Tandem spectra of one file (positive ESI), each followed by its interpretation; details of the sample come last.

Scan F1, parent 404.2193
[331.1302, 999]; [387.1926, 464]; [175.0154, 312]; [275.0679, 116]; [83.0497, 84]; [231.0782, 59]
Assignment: Likely metal adduct ion. Eluted at 9.6 min.

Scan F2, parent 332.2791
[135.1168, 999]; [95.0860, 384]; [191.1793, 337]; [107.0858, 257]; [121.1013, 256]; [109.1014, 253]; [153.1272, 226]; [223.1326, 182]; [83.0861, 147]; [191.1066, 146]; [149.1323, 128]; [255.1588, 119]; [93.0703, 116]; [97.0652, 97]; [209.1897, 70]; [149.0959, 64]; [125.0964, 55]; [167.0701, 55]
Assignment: Ion C18H38NO4+, likely [M+NH4]+ of C18H34O4; structure open. Eluted at 9.6 min.
Peak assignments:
  83.0861 C6H11+
  93.0703 C7H9+
  95.0860 C7H11+
  97.0652 C6H9O+
  107.0858 C8H11+
  109.1014 C8H13+
  121.1013 C9H13+
  125.0964 C8H13O+
  135.1168 C10H15+
  149.0959 C10H13O+
  149.1323 C11H17+
  153.1272 C10H17O+
Structure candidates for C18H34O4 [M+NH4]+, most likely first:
  29% CC(C)CC(C)(C#CC(C)(CC(C)C)OCCO)OCCO
  71% none of these

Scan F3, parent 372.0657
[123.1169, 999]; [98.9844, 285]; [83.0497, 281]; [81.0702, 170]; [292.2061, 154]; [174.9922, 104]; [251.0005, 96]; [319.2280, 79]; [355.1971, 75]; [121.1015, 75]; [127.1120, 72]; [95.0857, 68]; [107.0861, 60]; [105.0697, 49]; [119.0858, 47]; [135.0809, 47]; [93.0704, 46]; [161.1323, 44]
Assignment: By mass alone: 127.1120 C8H15O+, 123.1169 C9H15+, 121.1015 C9H13+, 107.0861 C8H11+, 95.0857 C7H11+, 83.0497 C5H7O+, 81.0702 C6H9+. Eluted at 9.3 min.

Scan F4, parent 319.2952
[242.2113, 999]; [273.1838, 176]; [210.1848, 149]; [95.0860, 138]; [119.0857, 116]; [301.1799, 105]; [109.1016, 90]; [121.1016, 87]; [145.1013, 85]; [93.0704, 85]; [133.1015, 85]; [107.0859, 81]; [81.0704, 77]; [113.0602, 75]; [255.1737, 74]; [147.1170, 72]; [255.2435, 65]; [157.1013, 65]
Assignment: By mass alone: 119.0857 C9H11+, 113.0602 C6H9O2+, 109.1016 C8H13+, 107.0859 C8H11+, 95.0860 C7H11+, 93.0704 C7H9+, 81.0704 C6H9+. Candidate ion formulas, none certain: C17H39N2O3+ (72% of fragment height). Eluted at 9.4 min.

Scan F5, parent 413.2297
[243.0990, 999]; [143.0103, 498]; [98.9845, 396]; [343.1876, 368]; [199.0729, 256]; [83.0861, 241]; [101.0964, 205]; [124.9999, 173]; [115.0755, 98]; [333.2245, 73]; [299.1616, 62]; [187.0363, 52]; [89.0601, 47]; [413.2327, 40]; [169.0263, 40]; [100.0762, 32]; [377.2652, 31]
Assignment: Ion C18H38O8P+, likely [M+H]+ of C18H37O8P; structure open. Class: Organic phosphoric acids and derivatives. Eluted at 9.4 min.
Peak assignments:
  83.0861 C6H11+
  89.0601 C4H9O2+
  98.9845 H4O4P+
  101.0964 C6H13O+
  115.0755 C6H11O2+
  124.9999 C2H6O4P+
  143.0103 C2H8O5P+
  187.0363 C4H12O6P+
  199.0729 C6H16O5P+
  243.0990 C8H20O6P+
  299.1616 C12H28O6P+
  343.1876 C14H32O7P+
  413.2327 C18H38O8P+ precursor
Structure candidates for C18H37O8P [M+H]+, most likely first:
  7% bis(2-butoxyethyl) 2-(4-oxobutoxy)ethyl phosphate, CCCCOCCOP(=O)(OCCOCCCC)OCCOCCCC=O
  7% CCCCOCCOP(=O)(OCCOCCCC)OCCOCCC(C)=O (in silico)
  86% none of these

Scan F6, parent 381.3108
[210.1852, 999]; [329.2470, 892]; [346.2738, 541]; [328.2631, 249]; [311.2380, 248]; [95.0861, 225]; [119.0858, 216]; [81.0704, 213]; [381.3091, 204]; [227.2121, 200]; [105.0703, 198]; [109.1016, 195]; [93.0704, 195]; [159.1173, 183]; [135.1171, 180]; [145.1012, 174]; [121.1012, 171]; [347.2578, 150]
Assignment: Best ion formula, uncertain: C22H41N2O3+. This scan alone may not settle the call. Eluted at 9.2 min.
Peak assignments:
  81.0704 C6H9+
  93.0704 C7H9+
  95.0861 C7H11+
  105.0703 C8H9+
  109.1016 C8H13+
  119.0858 C9H11+
  121.1012 C9H13+
  135.1171 C10H15+
  145.1012 C11H13+
  159.1173 C12H15+
  210.1852 C13H24NO+
  227.2121 C13H27N2O+
  328.2631 C22H34NO+
  346.2738 C22H36NO2+
  381.3091 C22H41N2O3+ precursor

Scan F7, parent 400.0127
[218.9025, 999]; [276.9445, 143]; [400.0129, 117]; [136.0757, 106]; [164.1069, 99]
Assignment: Best ion formula, uncertain: C17H18BrClNO3+. The selected precursor is its M+2 isotope peak. Eluted at 9.2 min.

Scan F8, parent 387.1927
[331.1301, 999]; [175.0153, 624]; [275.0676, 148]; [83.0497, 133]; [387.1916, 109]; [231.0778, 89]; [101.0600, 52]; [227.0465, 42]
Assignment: Best ion formula, uncertain: C21H27N2O5+. Eluted at 9.5 min.
Peak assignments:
  83.0497 C5H7O+
  101.0600 C5H9O2+
  275.0676 C13H11N2O5+
  331.1301 C17H19N2O5+
  387.1916 C21H27N2O5+ precursor

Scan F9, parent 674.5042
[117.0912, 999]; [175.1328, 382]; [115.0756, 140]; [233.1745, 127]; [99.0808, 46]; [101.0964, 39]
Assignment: [M+NH4]+ of C33H68O12, probably PPG (11), CC(O)COC(C)COC(C)COC(C)COC(C)COC(C)COC(C)COC(C)COC(C)COC(C)COC(C)CO. Class: Organooxygen compounds. Eluted at 9.5 min.
Peak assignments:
  99.0808 C6H11O+
  115.0756 C6H11O2+
  117.0912 C6H13O2+
  175.1328 C9H19O3+
  233.1745 C12H25O4+
Structure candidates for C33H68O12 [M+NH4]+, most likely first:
  71% PPG (11), CC(O)COC(C)COC(C)COC(C)COC(C)COC(C)COC(C)COC(C)COC(C)COC(C)COC(C)CO
  29% none of these

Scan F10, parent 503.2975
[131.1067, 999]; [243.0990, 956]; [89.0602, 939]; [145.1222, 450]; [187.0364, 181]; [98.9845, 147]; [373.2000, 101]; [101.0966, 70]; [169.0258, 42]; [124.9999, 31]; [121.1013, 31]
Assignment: Ion C22H48O10P+, likely [M+H]+ of C22H47O10P; structure open. Eluted at 9.5 min.
Peak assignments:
  89.0602 C4H9O2+
  98.9845 H4O4P+
  101.0966 C6H13O+
  131.1067 C7H15O2+
  145.1222 C8H17O2+
  169.0258 C4H10O5P+
  187.0364 C4H12O6P+
  243.0990 C8H20O6P+
  373.2000 C15H34O8P+
Structure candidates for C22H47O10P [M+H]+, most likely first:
  22% CCCCOCCOCCOP(=O)(OCCOCCOCCC)OCCOCCOCCC (in silico)
  78% none of these

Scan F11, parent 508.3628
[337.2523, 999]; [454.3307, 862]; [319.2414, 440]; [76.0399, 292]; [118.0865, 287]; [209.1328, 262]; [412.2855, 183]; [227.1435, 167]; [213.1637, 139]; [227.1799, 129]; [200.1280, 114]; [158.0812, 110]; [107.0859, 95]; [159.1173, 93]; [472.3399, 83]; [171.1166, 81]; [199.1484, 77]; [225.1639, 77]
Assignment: Composition C29H50NO6+; not identified further. Class: Steroids and steroid derivatives. Eluted at 9.4 min.
Peak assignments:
  76.0399 C2H6NO2+
  107.0859 C8H11+
  118.0865 C5H12NO2+
  158.0812 C7H12NO3+
  159.1173 C12H15+
  171.1166 C13H15+
  199.1484 C15H19+
  200.1280 C10H18NO3+
  209.1328 C16H17+
  213.1637 C16H21+
  225.1639 C17H21+
  227.1435 C16H19O+
  227.1799 C17H23+
  412.2855 C26H38NO3+
  454.3307 C26H46O6+•

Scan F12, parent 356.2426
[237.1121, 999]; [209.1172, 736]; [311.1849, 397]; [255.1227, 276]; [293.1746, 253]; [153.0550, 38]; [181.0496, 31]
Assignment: Ion C19H34NO5+, likely [M+NH4]+ of C19H30O5; structure open. Eluted at 9.2 min.
Peak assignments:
  209.1172 C12H17O3+
  255.1227 C13H19O5+
  293.1746 C17H25O4+
  311.1849 C17H27O5+

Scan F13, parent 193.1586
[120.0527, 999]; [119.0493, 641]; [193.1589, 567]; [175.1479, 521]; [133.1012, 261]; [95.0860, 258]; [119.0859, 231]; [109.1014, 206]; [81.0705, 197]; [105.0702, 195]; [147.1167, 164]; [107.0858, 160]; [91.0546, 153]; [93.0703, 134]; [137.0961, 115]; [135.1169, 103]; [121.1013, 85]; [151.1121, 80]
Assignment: Composition C13H21O+; not identified further. May be an in-source fragment. Eluted at 9.4 min.
Peak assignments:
  81.0705 C6H9+
  91.0546 C7H7+
  93.0703 C7H9+
  95.0860 C7H11+
  105.0702 C8H9+
  107.0858 C8H11+
  109.1014 C8H13+
  119.0859 C9H11+
  121.1013 C9H13+
  133.1012 C10H13+
  135.1169 C10H15+
  137.0961 C9H13O+
  147.1167 C11H15+
  151.1121 C10H15O+
  175.1479 C13H19+
  193.1589 C13H21O+ precursor

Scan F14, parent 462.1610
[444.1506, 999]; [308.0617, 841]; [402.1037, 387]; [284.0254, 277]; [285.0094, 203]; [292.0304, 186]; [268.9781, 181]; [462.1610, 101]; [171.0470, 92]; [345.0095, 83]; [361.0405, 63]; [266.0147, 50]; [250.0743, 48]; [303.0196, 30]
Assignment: Losses from the precursor: H2O to 444.1506. Candidate ion formulas, none certain: C19H28NO12+ (80% of fragment height). Under C19H28NO12+: fragments: 444.1506 C19H26NO11+, 402.1037 C16H20NO11+, 361.0405 C13H13O12+, 308.0617 C10H14NO10+, 292.0304 C9H10NO10+, 285.0094 C7H9O12+, 284.0254 C7H10NO11+, 268.9781 C6H5O12+, 266.0147 C7H8NO10+. Eluted at 9.6 min.

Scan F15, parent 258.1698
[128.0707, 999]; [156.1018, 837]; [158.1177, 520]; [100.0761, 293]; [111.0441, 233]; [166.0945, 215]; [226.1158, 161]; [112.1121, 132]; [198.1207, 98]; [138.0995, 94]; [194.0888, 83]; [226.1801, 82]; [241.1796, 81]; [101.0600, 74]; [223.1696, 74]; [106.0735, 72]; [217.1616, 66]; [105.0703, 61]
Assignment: Ion C13H24NO4+, likely [M+H]+ of C13H23NO4; structure open. Eluted at 9.5 min.
Peak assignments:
  100.0761 C5H10NO+
  101.0600 C5H9O2+
  105.0703 C8H9+
  111.0441 C6H7O2+
  112.1121 C7H14N+
  128.0707 C6H10NO2+
  156.1018 C8H14NO2+
  158.1177 C8H16NO2+

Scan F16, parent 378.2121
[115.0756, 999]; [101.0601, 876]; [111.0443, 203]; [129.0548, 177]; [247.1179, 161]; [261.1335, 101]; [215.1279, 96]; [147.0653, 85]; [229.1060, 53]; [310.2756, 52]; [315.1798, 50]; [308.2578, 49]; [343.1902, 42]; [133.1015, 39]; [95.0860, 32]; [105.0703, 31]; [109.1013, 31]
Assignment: Best ion formula, uncertain: C17H32NO8+. Eluted at 9.5 min.
Peak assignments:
  101.0601 C5H9O2+
  111.0443 C6H7O2+
  115.0756 C6H11O2+
  129.0548 C6H9O3+
  147.0653 C6H11O4+
  215.1279 C11H19O4+
  247.1179 C11H19O6+
  261.1335 C12H21O6+
  315.1798 C16H27O6+

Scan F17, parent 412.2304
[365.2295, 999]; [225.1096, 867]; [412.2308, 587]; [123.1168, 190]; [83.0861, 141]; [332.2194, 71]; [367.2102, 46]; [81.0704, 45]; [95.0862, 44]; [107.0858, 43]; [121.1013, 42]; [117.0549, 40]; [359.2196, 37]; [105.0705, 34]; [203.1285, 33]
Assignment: Best ion formula, uncertain: C19H35NNaO7+. Another ion of the same compound would help confirm this. Eluted at 9.3 min.
Peak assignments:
  81.0704 C6H9+
  83.0861 C6H11+
  95.0862 C7H11+
  107.0858 C8H11+
  117.0549 C5H9O3+
  121.1013 C9H13+
  123.1168 C9H15+
  225.1096 C10H18NaO4+
  332.2194 C18H31NNaO3+
  367.2102 C18H32NaO6+
  412.2308 C19H35NNaO7+ precursor

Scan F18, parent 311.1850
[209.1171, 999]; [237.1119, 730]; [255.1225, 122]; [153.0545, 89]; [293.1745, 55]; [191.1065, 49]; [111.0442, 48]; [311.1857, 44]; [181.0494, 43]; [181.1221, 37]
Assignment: Best ion formula, uncertain: C17H27O5+. Eluted at 9.2 min.
Peak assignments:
  111.0442 C6H7O2+
  153.0545 C8H9O3+
  181.0494 C9H9O4+
  191.1065 C12H15O2+
  209.1171 C12H17O3+
  237.1119 C13H17O4+
  255.1225 C13H19O5+
  293.1745 C17H25O4+
  311.1857 C17H27O5+ precursor

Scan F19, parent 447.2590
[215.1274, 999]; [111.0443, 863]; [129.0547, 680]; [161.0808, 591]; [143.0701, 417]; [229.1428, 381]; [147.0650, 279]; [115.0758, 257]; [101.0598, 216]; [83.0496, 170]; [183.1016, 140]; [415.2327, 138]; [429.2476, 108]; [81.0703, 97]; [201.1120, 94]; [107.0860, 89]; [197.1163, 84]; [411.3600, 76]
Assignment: Ion C22H39O9+, likely [M+H]+ of C22H38O9; structure open. Eluted at 9.5 min.
Peak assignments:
  81.0703 C6H9+
  83.0496 C5H7O+
  101.0598 C5H9O2+
  107.0860 C8H11+
  111.0443 C6H7O2+
  115.0758 C6H11O2+
  129.0547 C6H9O3+
  143.0701 C7H11O3+
  147.0650 C6H11O4+
  161.0808 C7H13O4+
  183.1016 C10H15O3+
  201.1120 C10H17O4+
  215.1274 C11H19O4+
  229.1428 C12H21O4+
  415.2327 C21H35O8+

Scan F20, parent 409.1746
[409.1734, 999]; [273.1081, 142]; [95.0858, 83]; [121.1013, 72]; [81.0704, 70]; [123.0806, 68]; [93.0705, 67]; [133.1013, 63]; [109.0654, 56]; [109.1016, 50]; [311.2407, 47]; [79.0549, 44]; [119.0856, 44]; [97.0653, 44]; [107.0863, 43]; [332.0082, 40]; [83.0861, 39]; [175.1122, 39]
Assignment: Best ion formula, uncertain: C21H31KNaO4+. Another ion of the same compound would help confirm this. Eluted at 9.6 min.
Peak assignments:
  79.0549 C6H7+
  81.0704 C6H9+
  83.0861 C6H11+
  93.0705 C7H9+
  95.0858 C7H11+
  97.0653 C6H9O+
  107.0863 C8H11+
  109.0654 C7H9O+
  109.1016 C8H13+
  119.0856 C9H11+
  121.1013 C9H13+
  123.0806 C8H11O+
  133.1013 C10H13+
  175.1122 C12H15O+
  409.1734 C21H31KNaO4+ precursor

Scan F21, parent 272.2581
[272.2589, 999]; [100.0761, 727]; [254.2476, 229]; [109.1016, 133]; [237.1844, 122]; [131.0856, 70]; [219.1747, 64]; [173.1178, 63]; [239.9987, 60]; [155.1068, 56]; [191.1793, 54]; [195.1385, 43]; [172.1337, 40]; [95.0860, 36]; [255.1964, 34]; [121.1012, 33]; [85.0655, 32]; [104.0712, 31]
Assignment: Ion C16H34NO2+, likely [M+H]+ of C16H33NO2; structure open. Eluted at 9.3 min.
Peak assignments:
  85.0655 C5H9O+
  95.0860 C7H11+
  100.0761 C5H10NO+
  104.0712 C4H10NO2+
  109.1016 C8H13+
  121.1012 C9H13+
  172.1337 C9H18NO2+
  191.1793 C14H23+
  254.2476 C16H32NO+
  272.2589 C16H34NO2+ precursor

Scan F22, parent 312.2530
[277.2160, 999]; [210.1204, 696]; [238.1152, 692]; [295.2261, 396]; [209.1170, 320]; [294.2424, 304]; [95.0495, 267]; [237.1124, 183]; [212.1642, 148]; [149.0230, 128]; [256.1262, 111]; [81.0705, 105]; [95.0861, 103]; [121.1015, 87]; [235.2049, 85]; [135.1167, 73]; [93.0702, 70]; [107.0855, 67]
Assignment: Composition C18H34NO3+; not identified further. Eluted at 9.2 min.

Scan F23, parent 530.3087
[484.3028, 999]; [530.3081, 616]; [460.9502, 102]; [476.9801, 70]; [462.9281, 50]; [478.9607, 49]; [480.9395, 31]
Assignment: Best ion formula, uncertain: C28H45NNaO7+. Eluted at 9.5 min.
Peak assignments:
  484.3028 C27H43NNaO5+
  530.3081 C28H45NNaO7+ precursor

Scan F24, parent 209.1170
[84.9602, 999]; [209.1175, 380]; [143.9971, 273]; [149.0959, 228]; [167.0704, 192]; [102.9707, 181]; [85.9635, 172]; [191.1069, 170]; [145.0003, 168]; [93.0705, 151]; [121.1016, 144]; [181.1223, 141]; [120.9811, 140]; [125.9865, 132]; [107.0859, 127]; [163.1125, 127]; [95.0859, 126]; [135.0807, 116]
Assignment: Composition C12H17O3+; not identified further. Eluted at 9.2 min.

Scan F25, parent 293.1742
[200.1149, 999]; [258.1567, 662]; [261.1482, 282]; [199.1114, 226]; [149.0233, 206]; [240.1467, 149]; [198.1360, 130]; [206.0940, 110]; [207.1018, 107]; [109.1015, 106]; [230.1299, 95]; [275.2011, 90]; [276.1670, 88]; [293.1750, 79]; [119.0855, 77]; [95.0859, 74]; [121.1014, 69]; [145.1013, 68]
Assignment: Best ion formula, uncertain: C17H25O4+. Some main peaks are unassigned, so the spectrum may be mixed. Eluted at 9.6 min.

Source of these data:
Source given for the study: environmental samples
MS platform: Q Exactive
Study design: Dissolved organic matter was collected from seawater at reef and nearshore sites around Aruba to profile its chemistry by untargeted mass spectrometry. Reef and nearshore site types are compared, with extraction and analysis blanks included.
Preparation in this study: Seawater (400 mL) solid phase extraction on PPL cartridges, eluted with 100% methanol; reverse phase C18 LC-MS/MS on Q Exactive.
Material: seawater dissolved organic matter
Depth (m): 10
Extract: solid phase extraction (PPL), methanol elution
Setting: reef
Method: C18 reverse phase, Q Exactive
Title: DOM samples from Aruba 2019
Tags: dissolved organic matter
MassIVE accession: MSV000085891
